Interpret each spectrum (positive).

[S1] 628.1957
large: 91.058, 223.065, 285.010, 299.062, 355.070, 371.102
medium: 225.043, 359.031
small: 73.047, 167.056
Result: Reads as siloxane background ion. Elutes at 58 s. CE 30.

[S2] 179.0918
large: 73.029 [C3H5O2+]
medium: 89.060 [C4H9O2+ (loss of C3H6O3)]
small: 73.065 [C4H9O+]
Result: Ion C7H15O5+, likely [M+H]+ of C7H14O5; structure open. Elutes at 73 s. CE 30.
Structure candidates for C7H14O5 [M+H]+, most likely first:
- 2-[2-(2-hydroxyethoxy)ethoxy]ethyl formate, O=COCCOCCOCCO 0.12
- not listed 0.88

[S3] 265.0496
large: 168.066 [C8H10NO3+ (loss of H3NO3S)], 248.023 [C8H10NO6S+ (loss of NH3)]
small: 55.786, 60.313
Result: Ion C8H13N2O6S+, likely [M+NH4]+ of C8H9NO6S; structure open. Class: Organic sulfuric acids and derivatives. Elutes at 83 s. CE 30.
Structure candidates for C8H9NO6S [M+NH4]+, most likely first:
- (5-acetamido-2-hydroxyphenyl) hydrogen sulfate, CC(=O)Nc1ccc(O)c(OS(=O)(=O)O)c1 0.17
- CC(=O)Nc1ccc(OS(=O)(=O)O)c(O)c1 (in silico) 0.11
- 4-(acetylamino)-3-hydroxyphenyl hydrogen sulfate, CC(=O)Nc1ccc(OS(=O)(=O)O)cc1O 0.05
- not listed 0.67

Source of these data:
Species: Homo sapiens
Mass spectrometer: Thermo Q Exactive Plus Orbitrap
Material: jejunum lumen supernatant
Time: time point 19
Method: HILIC, positive mode
Sample: factor: Time point 19
Data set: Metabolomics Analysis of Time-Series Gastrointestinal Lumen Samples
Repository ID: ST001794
